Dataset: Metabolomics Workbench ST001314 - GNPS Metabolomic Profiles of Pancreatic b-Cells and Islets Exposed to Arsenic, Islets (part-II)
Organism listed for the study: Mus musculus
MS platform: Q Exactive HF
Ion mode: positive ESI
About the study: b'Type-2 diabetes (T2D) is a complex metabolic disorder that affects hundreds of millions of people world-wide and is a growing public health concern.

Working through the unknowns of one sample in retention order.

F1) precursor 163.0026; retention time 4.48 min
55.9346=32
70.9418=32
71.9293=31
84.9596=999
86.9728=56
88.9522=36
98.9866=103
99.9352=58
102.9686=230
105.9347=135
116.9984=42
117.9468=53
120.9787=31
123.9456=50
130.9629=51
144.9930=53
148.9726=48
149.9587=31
Reads as inorganic or metal-containing ion. Confidence 0.80.

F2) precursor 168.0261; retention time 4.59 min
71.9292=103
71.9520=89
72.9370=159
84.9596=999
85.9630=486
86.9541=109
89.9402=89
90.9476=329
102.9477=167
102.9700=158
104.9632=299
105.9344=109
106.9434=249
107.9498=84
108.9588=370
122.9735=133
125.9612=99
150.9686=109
Reads as inorganic or metal-containing ion. Confidence 0.80.

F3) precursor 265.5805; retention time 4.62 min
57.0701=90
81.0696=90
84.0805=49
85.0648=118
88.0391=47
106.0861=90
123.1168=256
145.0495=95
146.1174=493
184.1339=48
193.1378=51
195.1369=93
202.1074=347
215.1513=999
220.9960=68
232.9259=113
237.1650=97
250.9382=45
Not annotated.

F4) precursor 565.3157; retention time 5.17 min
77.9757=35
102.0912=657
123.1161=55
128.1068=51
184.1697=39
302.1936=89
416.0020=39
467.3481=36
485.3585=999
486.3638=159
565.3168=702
Mass differences fit SO3 to 485.3585.

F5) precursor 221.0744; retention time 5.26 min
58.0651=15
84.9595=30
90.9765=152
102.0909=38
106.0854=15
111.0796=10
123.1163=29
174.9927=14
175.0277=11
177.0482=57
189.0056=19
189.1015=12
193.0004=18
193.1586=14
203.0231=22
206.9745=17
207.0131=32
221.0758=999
Unassigned.

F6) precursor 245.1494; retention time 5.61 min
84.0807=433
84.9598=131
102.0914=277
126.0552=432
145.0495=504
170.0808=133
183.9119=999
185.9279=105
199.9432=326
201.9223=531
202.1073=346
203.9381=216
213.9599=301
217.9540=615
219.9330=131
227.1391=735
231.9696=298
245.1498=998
Mass differences fit H2O to 227.1391.

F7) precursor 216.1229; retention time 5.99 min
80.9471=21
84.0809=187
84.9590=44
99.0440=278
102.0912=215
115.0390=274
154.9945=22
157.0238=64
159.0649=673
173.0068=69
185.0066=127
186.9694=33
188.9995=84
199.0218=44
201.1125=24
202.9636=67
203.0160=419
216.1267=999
Mass differences fit C5H8O4 to 84.0809.

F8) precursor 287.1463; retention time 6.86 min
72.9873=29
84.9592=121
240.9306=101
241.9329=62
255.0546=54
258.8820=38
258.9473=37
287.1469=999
Best ion formula, uncertain: C12H24NaO6+. Another ion of the same compound would help confirm this.

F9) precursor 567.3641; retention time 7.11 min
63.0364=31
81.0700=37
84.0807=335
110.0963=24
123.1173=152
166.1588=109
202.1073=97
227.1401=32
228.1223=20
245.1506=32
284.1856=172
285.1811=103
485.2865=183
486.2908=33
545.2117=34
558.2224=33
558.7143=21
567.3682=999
Possibly a dimer of the ion at 284.1856. Candidate ion formulas, none certain: C30H51N2O8+ (score 0.30, explains 61%).

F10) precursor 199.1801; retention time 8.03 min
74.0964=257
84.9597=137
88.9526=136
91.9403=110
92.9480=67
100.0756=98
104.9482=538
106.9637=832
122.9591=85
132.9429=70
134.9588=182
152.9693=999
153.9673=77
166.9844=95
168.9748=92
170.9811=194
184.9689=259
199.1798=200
Reads as inorganic or metal-containing ion. Confidence 0.80.

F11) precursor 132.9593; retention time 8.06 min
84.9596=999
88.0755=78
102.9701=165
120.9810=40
Reads as inorganic or metal-containing ion. Confidence 0.65.

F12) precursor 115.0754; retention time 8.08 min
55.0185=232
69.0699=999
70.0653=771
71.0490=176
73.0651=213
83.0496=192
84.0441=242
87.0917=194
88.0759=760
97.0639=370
Mass differences fit H2O to 97.0639, CH4O to 83.0496, C2H2O to 73.0651, CH2O2 to 69.0699.

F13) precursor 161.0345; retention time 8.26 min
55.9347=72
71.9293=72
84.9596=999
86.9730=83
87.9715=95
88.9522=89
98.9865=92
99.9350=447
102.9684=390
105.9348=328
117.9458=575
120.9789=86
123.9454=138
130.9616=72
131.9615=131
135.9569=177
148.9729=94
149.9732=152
Reads as inorganic or metal-containing ion. Confidence 0.80.

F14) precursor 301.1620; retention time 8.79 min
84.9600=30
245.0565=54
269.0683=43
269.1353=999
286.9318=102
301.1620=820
Mass differences fit CH4O to 269.1353. Candidate ion formulas, none certain: C19H25OS+ (score 0.19, explains 38%).

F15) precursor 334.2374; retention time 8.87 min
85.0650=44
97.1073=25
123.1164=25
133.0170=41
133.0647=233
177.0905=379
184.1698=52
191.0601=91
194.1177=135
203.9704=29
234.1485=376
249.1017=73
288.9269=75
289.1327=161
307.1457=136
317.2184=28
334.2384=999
Likely formula C20H31NO3 ([M+H]+, ion C20H32NO3+). Likely class: Benzene and substituted derivatives. Confidence 0.84.
Fragment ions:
- 85.0650 = C5H9O+
- 123.1164 = C9H15+
- 133.0647 = C9H9O+
- 177.0905 = C11H13O2+
- 184.1698 = C11H22NO+
- 194.1177 = C11H16NO2+
- 234.1485 = C14H20NO2+
- 334.2384 = precursor

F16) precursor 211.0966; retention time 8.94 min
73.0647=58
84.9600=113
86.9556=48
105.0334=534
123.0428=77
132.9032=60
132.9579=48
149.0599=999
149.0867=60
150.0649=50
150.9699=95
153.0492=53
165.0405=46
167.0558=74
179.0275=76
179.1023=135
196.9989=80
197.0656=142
Likely formula C11H14O4 ([M+H]+, ion C11H15O4+). Confidence 0.83.
Fragment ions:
- 73.0647 = C4H9O+
- 105.0334 = C7H5O+
- 149.0599 = C9H9O2+ (loss of C2H6O2)
Structure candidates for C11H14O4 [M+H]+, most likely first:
- 2-(2-Hydroxyethoxy)ethyl benzoate, O=C(OCCOCCO)c1ccccc1 18%
- other 82%

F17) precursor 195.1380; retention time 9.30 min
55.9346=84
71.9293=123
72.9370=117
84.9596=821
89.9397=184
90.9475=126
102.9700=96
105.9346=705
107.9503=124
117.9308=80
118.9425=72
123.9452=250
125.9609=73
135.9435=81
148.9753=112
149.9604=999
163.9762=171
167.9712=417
Reads as inorganic or metal-containing ion. Confidence 0.80.

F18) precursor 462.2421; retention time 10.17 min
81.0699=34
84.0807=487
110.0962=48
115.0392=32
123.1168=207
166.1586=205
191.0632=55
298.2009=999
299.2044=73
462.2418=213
Candidate ion formulas, none certain: C24H36N3O4S+ (score 0.62, explains 93%). Top candidate: [M+H]+ of C24H35N3O4S. Assuming C24H36N3O4S+: peaks explained: 298.2009 C16H28NO4+, 191.0632 C10H11N2S+, 166.1586 C11H20N+, 123.1168 C9H15+, 110.0962 C7H12N+, 84.0807 C5H10N+.

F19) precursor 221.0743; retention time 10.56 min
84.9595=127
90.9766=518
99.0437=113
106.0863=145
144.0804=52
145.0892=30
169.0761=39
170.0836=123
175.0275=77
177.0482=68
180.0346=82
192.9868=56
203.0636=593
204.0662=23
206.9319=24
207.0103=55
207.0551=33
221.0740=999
Best ion formula, uncertain: C11H13N2OS+. The call may need more than this one scan.

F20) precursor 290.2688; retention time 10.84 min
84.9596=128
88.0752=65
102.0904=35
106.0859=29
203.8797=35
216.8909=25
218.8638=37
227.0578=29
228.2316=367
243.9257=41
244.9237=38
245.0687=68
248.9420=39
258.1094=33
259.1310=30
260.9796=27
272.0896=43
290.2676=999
Likely formula C16H35NO3 ([M+H]+, ion C16H36NO3+). Confidence 0.79.
Fragment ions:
- 88.0752 = C4H10NO+
- 102.0904 = C5H12NO+
- 106.0859 = C4H12NO2+
- 228.2316 = C14H30NO+ (loss of C2H6O2)
- 290.2676 = precursor

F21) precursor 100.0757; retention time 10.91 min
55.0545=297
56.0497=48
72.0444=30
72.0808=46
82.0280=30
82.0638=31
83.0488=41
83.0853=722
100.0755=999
Ion formula C5H10NO+; adduct and structure open.

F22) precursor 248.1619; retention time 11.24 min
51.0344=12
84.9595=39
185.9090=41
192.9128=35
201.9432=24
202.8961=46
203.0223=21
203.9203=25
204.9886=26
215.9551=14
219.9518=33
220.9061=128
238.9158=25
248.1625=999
Ion formula C13H23NNaO2+; adduct and structure open. Another ion of the same compound would help confirm this.

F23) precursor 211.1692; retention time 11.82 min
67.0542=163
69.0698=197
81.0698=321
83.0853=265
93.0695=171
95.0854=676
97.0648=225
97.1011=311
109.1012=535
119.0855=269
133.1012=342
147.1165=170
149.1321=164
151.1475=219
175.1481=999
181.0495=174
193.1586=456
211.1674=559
Mass differences fit H2O to 193.1586, 2 H2O to 175.1481, C2H4O2 to 151.1475. Candidate ion formulas, none certain: C13H23O2+ (score 0.96, explains 80%). Assuming C13H23O2+: fragments: 193.1586 C13H21O+, 175.1481 C13H19+, 151.1475 C11H19+, 149.1321 C11H17+, 147.1165 C11H15+, 133.1012 C10H13+, 109.1012 C8H13+, 97.1011 C7H13+, 97.0648 C6H9O+, 95.0854 C7H11+, 93.0695 C7H9+, 83.0853 C6H11+, 81.0698 C6H9+, 69.0698 C5H9+, 67.0542 C5H7+.

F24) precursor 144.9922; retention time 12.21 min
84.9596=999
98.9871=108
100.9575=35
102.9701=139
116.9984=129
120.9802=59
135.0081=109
Reads as inorganic or metal-containing ion. Confidence 0.80.

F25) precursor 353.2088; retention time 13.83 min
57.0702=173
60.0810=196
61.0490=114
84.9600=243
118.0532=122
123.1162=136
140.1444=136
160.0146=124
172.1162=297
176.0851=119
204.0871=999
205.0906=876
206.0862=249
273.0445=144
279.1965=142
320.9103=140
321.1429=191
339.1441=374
No confident match or formula.
